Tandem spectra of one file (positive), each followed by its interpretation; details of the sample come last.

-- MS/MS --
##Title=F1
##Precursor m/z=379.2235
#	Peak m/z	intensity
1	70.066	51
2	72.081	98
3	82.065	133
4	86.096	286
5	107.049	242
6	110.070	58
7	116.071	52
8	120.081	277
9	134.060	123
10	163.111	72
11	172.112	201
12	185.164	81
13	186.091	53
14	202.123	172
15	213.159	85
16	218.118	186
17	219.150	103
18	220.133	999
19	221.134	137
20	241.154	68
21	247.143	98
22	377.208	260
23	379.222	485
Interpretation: By mass alone: 172.112 C12H14N+, 120.081 C8H10N+, 116.071 C5H10NO2+, 110.070 C5H8N3+, 86.096 C5H12N+, 82.065 C5H8N+, 72.081 C4H10N+, 70.066 C4H8N+. Formula candidates: C20H31N2O5+ (92% of fragment height). tR 6.5 min.

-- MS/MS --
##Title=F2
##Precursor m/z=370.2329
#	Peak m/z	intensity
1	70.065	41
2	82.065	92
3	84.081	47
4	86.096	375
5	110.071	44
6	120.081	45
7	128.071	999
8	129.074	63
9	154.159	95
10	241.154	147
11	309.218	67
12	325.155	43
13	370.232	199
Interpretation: Formula candidates: C18H32N3O5+ (90% of fragment height). Top candidate: [M+H]+ of C18H31N3O5. Assuming C18H32N3O5+: fragment formulas: 309.218 C17H29N2O3+, 241.154 C12H21N2O3+, 154.159 C10H20N+, 128.071 C6H10NO2+, 120.081 C8H10N+, 110.071 C5H8N3+, 86.096 C5H12N+, 84.081 C5H10N+, 82.065 C5H8N+, 70.065 C4H8N+. tR 6.6 min.

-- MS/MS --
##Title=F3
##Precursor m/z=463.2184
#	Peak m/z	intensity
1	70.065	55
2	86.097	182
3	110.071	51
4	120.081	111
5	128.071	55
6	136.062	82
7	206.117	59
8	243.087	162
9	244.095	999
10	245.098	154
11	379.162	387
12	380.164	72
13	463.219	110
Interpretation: Tentative composition C22H31N4O7+. This spectrum alone may not be enough to confirm it. tR 6.7 min.
Peaks: 70.065 C4H8N+; 86.097 C5H12N+; 110.071 C5H8N3+; 120.081 C8H10N+; 128.071 C6H10NO2+; 206.117 C12H16NO2+; 244.095 C12H12N4O2+•; 379.162 C17H23N4O6+ (C5H8O lost); 463.219 C22H31N4O7+ (precursor)

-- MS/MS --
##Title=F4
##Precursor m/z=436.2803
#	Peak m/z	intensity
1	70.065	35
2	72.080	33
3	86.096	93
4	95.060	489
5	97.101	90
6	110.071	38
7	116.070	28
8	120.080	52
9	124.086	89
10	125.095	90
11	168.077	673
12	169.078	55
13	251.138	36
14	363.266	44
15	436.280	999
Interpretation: Formula candidates: C23H38N3O5+ (90% of fragment height). Top candidate: [M+H]+ of C23H37N3O5. Assuming C23H38N3O5+: fragment formulas: 251.138 C13H19N2O3+, 168.077 C7H10N3O2+, 125.095 C8H13O+, 124.086 C6H10N3+, 120.080 C8H10N+, 116.070 C5H10NO2+, 110.071 C5H8N3+, 97.101 C7H13+, 95.060 C5H7N2+, 86.096 C5H12N+, 72.080 C4H10N+, 70.065 C4H8N+. tR 7.1 min.

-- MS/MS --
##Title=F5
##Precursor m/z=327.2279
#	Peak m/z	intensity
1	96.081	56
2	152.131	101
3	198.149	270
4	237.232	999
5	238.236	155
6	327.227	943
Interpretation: By mass alone: 96.081 C6H10N+. Formula candidates: C17H31N2O4+ (88% of fragment height). tR 7.8 min.

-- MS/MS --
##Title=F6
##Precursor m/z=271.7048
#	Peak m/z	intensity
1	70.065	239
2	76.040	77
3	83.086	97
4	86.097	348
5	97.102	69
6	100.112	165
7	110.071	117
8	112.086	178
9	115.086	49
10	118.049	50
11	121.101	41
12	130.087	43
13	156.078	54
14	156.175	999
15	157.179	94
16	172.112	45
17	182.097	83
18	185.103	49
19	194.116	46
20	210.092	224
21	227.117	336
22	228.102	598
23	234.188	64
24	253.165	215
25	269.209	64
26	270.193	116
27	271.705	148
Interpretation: By mass alone: 70.065 C4H8N+. tR 7.8 min.

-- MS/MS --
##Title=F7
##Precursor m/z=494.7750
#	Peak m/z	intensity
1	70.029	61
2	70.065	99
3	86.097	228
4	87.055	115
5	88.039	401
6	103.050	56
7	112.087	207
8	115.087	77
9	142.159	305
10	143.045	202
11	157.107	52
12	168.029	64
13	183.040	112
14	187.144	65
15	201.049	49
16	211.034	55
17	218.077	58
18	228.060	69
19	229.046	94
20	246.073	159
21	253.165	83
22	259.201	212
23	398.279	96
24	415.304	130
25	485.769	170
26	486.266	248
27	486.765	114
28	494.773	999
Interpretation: By mass alone: 143.045 C5H7N2O3+, 142.159 C9H20N+, 115.087 C5H11N2O+, 112.087 C5H10N3+, 103.050 C3H7N2O2+, 88.039 C3H6NO2+, 87.055 C3H7N2O+, 86.097 C5H12N+, 70.065 C4H8N+, 70.029 C3H4NO+. tR 7.8 min.

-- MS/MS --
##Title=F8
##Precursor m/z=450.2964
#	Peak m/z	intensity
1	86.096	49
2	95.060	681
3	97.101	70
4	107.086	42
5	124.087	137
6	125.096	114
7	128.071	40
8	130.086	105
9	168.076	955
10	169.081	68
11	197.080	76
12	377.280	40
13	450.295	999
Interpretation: Formula candidates: C24H40N3O5+ (92% of fragment height). Top candidate: [M+H]+ of C24H39N3O5. Assuming C24H40N3O5+: assigned ions: 377.280 C22H37N2O3+, 197.080 C10H13O4+, 168.076 C7H10N3O2+, 130.086 C6H12NO2+, 128.071 C6H10NO2+, 125.096 C8H13O+, 124.087 C6H10N3+, 107.086 C8H11+, 97.101 C7H13+, 95.060 C5H7N2+, 86.096 C5H12N+. tR 7.9 min.

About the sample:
Sample origin: Pseudoalteromonas
MS platform: impact II
Study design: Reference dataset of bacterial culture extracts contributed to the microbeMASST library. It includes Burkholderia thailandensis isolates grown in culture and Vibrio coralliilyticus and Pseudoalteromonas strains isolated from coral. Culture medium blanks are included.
Extract: fresh (wet) material
Material: bacterial culture from coral isolate
